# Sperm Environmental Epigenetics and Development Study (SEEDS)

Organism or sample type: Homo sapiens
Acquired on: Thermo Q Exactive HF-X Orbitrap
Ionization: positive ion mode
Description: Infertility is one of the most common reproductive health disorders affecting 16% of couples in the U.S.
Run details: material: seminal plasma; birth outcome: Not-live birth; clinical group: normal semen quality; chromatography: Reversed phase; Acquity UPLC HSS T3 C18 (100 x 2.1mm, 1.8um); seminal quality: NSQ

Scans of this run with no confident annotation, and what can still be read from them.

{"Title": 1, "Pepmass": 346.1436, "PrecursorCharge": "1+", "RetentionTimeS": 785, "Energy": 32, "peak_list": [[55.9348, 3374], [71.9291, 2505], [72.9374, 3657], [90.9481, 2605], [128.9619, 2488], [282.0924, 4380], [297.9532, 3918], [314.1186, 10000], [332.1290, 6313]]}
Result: Precursor loses CH4O to 314.1186. Ranked ion formulas (unconfirmed): C22H20NO3+ (score 0.60, explains 43%). If C22H20NO3+: fragments: 332.1290 C21H18NO3+, 314.1186 C21H16NO2+, 282.0924 C20H12NO+.

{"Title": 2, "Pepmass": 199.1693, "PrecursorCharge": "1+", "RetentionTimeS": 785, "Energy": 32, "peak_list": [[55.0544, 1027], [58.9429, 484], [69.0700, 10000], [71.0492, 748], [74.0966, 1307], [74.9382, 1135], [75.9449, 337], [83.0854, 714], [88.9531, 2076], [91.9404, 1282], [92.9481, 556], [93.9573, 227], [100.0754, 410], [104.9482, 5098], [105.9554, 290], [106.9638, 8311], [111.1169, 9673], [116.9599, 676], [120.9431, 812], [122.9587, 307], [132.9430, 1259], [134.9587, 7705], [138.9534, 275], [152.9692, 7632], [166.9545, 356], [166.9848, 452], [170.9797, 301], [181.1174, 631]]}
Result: The ion is C12H23O2+. Some main peaks are unassigned, so the spectrum may be mixed. The spectrum may be mixed.

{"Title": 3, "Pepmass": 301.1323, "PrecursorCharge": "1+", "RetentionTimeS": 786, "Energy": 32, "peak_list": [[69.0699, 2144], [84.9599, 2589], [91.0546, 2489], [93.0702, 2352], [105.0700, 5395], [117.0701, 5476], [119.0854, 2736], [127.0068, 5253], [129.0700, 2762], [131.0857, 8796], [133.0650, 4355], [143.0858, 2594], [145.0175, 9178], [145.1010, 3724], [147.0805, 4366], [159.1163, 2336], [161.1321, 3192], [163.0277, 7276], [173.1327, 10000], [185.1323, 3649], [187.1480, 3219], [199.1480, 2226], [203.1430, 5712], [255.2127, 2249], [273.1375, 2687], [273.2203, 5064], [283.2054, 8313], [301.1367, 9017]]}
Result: Fragments with one fitting formula: 161.1321 C12H17+, 145.1010 C11H13+, 143.0858 C11H11+, 131.0857 C10H11+, 129.0700 C10H9+, 119.0854 C9H11+, 117.0701 C9H9+, 105.0700 C8H9+, 93.0702 C7H9+, 91.0546 C7H7+, 69.0699 C5H9+. Commonly read as 91.0546 (benzyl or tropylium), though other structures fit. The spectrum may be mixed.

{"Title": 4, "Pepmass": 464.2800, "PrecursorCharge": "1+", "RetentionTimeS": 786, "Energy": 32, "peak_list": [[91.0540, 139, "C7H7+"], [105.0707, 273, "C8H9+"], [132.0809, 242, "C9H10N+"], [189.1516, 403, "C13H19N+•"], [200.1434, 1954, "C14H18N+"], [246.1477, 699], [280.1329, 414, "C18H18NO2+"], [281.1414, 489, "C18H19NO2+•"], [292.2024, 282], [294.1515, 320], [337.2020, 662], [338.2152, 267], [418.2714, 315], [432.1641, 194], [453.8983, 147], [464.2803, 10000, "precursor"]]}
Result: Likely formula C29H37NO4 ([M+H]+, ion C29H38NO4+). Estimated probability 0.87.

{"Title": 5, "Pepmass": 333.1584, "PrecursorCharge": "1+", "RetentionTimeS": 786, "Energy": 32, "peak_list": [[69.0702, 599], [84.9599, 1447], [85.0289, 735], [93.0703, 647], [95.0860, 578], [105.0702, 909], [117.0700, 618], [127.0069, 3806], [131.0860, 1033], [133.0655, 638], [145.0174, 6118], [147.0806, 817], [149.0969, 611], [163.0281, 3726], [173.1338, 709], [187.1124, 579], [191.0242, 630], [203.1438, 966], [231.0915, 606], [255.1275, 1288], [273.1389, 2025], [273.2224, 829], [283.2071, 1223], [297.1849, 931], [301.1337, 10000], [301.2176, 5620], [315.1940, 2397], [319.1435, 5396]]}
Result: Fragments with one fitting formula: 131.0860 C10H11+, 117.0700 C9H9+, 105.0702 C8H9+, 95.0860 C7H11+, 93.0703 C7H9+, 85.0289 C4H5O2+, 69.0702 C5H9+. The spectrum may be mixed.

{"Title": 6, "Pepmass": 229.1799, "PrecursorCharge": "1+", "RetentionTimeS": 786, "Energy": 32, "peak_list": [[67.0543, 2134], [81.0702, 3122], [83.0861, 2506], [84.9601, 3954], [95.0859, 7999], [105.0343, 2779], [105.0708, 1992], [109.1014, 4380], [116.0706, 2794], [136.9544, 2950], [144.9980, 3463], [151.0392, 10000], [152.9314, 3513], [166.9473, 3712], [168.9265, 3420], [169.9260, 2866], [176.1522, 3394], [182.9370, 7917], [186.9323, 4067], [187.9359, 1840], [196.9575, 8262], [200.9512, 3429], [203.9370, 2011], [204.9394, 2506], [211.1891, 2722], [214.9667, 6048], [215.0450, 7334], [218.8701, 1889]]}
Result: Best ion formula, uncertain: C13H25O3+. A better scan would help confirm this. Some main peaks are unassigned, so the spectrum may be mixed. The spectrum may be mixed.

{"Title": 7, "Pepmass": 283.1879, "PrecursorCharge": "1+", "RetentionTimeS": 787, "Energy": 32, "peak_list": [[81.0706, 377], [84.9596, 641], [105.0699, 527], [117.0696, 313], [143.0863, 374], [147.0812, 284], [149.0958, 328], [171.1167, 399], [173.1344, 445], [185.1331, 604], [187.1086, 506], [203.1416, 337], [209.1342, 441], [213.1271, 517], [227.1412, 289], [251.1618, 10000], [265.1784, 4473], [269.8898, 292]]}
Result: Precursor loses H2O to 265.1784, CH4O to 251.1618.

{"Title": 8, "Pepmass": 512.2683, "PrecursorCharge": "1+", "RetentionTimeS": 787, "Energy": 32, "peak_list": [[56.9147, 349], [60.0811, 699, "C3H10N+"], [67.0544, 293, "C5H7+"], [69.0700, 241], [79.0542, 194], [81.0698, 355, "C6H9+"], [85.0286, 6167, "C4H5O2+"], [91.0546, 168], [93.0696, 298, "C7H9+"], [95.0857, 357, "C7H11+"], [97.0105, 158], [109.1009, 179], [119.0862, 238], [137.0059, 1108, "C7H5OS+"], [144.1016, 676, "C7H14NO2+"], [151.0211, 215], [155.0169, 425, "C7H7O2S+"], [163.1485, 204], [180.9961, 1387, "C8H5O3S+"], [181.0313, 205], [287.1470, 229], [301.0347, 177], [305.1557, 176], [333.1458, 179], [351.1654, 330], [453.1964, 856], [466.2729, 232], [512.2682, 10000, "precursor"]]}
Result: Best ion formula, uncertain: C26H42NO7S+. A better scan would help confirm this. Estimated probability 0.70.
Possible structures (probability): CC(CCC(=O)NCC(=O)O)C1CCC2C3CC=C4CC(OS(=O)(=O)O)CCC4(C)C3CCC12C as [M+H]+: 17%; CC(CCC(=O)NCC(=O)O)C1CCC2C3C(O)CC4CC(OS(=O)(=O)O)CCC4(C)C3CCC12C as [M+H-H2O]+: 3%; none of these: 80%

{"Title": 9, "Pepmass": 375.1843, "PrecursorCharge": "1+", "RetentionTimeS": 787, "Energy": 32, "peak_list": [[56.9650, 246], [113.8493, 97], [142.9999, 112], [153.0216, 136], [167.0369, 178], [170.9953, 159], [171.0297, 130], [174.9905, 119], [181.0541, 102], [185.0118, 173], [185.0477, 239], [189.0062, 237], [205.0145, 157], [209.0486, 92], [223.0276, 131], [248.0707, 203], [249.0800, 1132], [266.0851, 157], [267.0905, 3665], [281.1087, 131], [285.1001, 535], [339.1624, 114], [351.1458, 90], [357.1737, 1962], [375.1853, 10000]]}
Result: Reads as metal adduct ion. Estimated probability 0.72.

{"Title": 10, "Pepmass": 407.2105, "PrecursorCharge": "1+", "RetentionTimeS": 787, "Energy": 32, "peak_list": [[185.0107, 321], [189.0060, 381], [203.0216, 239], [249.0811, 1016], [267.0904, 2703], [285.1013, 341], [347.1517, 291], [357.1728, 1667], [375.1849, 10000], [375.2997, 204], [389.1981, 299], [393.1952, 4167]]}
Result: Reads as metal adduct ion. Estimated probability 0.52.

{"Title": 11, "Pepmass": 333.2423, "PrecursorCharge": "1+", "RetentionTimeS": 788, "Energy": 32, "peak_list": [[93.0695, 1550, "C7H9+"], [105.0702, 1477, "C8H9+"], [119.0854, 1288, "C9H11+"], [123.0800, 1365, "C8H11O+"], [127.0069, 1402], [131.0848, 2157, "C10H11+"], [133.0648, 1255, "C9H9O+"], [145.0176, 2600], [145.1013, 1495, "C11H13+"], [147.0813, 1727, "C10H11O+"], [149.0956, 2841, "C10H13O+"], [159.1168, 1198, "C12H15+"], [163.0274, 1616], [187.1114, 1566, "C13H15O+"], [201.1267, 1229, "C14H17O+"], [203.1439, 1226, "C14H19O+"], [213.1274, 1641], [218.8682, 1448], [231.1372, 1331, "C15H19O2+"], [273.1393, 1500], [273.2213, 1386, "C19H29O+ (C2H4O2 lost)"], [279.1770, 1335], [283.2039, 1970], [297.1843, 3297], [301.1309, 3325], [301.2156, 8618, "C20H29O2+ (CH4O lost)"], [315.1951, 10000], [319.1427, 2380]]}
Result: Best ion formula, uncertain: C21H33O3+. Estimated probability 0.63. The spectrum may be mixed.

{"Title": 12, "Pepmass": 251.1277, "PrecursorCharge": "1+", "RetentionTimeS": 789, "Energy": 32, "peak_list": [[57.0701, 222], [98.9845, 729], [149.0235, 10000, "C8H5O3+"], [161.0114, 302], [173.0114, 432], [177.0547, 2002, "C10H9O3+ (C4H10O lost)"], [206.9802, 265]]}
Result: Likely formula C14H18O4 ([M+H]+, ion C14H19O4+). Class: Benzene and substituted derivatives. Estimated probability 0.97.
Possible structures for C14H18O4 [M+H]+ (probability): 2-O-butyl 1-O-ethyl benzene-1,2-dicarboxylate, CCCCOC(=O)c1ccccc1C(=O)OCC: 7%; 1-O-ethyl 2-O-(2-methylpropyl) benzene-1,2-dicarboxylate, CCOC(=O)c1ccccc1C(=O)OCC(C)C: 4%; none of these: 89%

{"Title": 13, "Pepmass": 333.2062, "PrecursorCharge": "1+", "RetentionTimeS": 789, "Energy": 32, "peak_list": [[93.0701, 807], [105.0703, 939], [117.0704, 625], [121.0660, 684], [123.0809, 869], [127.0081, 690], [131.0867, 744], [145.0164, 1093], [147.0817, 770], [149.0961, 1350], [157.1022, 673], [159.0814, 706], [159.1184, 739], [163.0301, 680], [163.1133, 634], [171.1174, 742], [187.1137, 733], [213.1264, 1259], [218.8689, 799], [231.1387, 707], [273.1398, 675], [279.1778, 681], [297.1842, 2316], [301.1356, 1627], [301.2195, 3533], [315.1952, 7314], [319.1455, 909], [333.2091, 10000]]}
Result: Precursor loses H2O to 315.1952, 2 H2O to 297.1842. Fragments with one fitting formula: 171.1174 C13H15+, 149.0961 C10H13O+, 123.0809 C8H11O+, 117.0704 C9H9+, 105.0703 C8H9+, 93.0701 C7H9+. The spectrum may be mixed.

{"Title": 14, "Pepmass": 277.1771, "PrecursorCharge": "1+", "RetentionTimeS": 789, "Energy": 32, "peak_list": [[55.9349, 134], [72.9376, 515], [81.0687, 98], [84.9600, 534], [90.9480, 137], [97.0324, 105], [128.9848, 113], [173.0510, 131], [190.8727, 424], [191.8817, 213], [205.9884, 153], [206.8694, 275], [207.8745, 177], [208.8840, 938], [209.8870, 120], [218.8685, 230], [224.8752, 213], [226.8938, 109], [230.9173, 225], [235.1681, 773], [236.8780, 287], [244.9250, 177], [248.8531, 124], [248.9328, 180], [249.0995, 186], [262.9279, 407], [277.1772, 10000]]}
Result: Reads as inorganic or metal-containing ion. Estimated probability 0.80.

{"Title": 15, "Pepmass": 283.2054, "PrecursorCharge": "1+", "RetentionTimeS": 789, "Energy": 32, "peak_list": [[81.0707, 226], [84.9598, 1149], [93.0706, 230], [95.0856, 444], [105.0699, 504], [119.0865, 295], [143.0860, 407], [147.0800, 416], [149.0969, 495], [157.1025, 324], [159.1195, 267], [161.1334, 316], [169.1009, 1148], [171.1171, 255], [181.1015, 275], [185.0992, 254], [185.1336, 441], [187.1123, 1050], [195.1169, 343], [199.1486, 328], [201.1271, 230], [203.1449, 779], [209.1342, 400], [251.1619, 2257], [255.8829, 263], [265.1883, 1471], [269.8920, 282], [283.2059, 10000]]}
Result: Best ion formula, uncertain: C20H27O+. The spectrum may be mixed.

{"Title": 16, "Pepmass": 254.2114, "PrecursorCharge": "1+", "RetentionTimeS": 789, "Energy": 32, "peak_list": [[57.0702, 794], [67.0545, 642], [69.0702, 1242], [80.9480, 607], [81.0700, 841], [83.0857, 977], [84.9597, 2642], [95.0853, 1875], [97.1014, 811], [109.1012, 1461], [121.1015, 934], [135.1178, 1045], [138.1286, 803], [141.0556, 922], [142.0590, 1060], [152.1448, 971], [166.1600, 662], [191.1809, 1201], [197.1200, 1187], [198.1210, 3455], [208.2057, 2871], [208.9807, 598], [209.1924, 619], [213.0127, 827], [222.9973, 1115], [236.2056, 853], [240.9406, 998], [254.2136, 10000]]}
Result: Precursor loses CH2O2 to 208.2057. Fragments with one fitting formula: 121.1015 C9H13+, 109.1012 C8H13+, 97.1014 C7H13+, 95.0853 C7H11+, 83.0857 C6H11+, 81.0700 C6H9+, 69.0702 C5H9+, 67.0545 C5H7+, 57.0702 C4H9+.

{"Title": 17, "Pepmass": 351.2530, "PrecursorCharge": "1+", "RetentionTimeS": 789, "Energy": 32, "peak_list": [[71.0855, 1411, "C5H11+"], [99.0804, 1976, "C6H11O+"], [131.0851, 701, "C10H11+"], [139.0173, 728], [159.1170, 3564, "C12H15+"], [169.1015, 1250, "C13H13+"], [175.1490, 802, "C13H19+"], [185.1334, 814, "C14H17+"], [187.1110, 1466, "C13H15O+"], [202.8733, 2749], [203.1429, 1094, "C14H19O+"], [203.8774, 880], [205.1224, 2632, "C13H17O2+"], [218.8682, 3298], [220.8839, 2603], [255.2085, 883], [265.1912, 655], [266.9605, 872], [272.9826, 739], [273.2233, 2091], [274.9802, 1652], [283.2043, 2273], [291.2301, 1664], [301.2167, 7007, "C20H29O2+ (CH6O2 lost)"], [304.9444, 2607], [319.2265, 10000, "C20H31O3+ (CH4O lost)"], [322.9574, 2971], [336.9424, 723]]}
Result: The ion is C21H35O4+. A better scan would help confirm this. Estimated probability 0.96. The spectrum may be mixed.

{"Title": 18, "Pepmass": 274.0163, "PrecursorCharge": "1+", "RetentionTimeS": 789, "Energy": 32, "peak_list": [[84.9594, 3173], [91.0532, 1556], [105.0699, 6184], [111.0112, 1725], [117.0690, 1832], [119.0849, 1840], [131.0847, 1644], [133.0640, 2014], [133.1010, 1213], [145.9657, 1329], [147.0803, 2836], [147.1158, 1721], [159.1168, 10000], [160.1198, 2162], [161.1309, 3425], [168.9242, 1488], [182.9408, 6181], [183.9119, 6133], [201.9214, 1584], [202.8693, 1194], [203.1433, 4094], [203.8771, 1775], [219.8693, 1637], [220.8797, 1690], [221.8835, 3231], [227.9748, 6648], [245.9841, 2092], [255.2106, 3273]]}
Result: Reads as inorganic or metal-containing ion. A better scan would help confirm this. Estimated probability 0.78. The spectrum may be mixed.

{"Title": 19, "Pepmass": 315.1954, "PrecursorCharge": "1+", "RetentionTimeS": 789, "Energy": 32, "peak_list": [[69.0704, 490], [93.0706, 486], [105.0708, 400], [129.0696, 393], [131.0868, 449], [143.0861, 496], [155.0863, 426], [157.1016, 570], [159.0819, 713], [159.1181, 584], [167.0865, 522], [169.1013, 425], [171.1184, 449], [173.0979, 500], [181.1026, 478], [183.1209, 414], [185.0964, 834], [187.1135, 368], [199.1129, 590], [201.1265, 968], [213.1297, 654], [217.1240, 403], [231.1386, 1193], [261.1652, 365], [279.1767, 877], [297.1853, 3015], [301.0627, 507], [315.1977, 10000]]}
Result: Precursor loses H2O to 297.1853. Fragments with one fitting formula: 169.1013 C13H13+, 157.1016 C12H13+, 155.0863 C12H11+, 143.0861 C11H11+, 129.0696 C10H9+, 69.0704 C5H9+. The spectrum may be mixed.
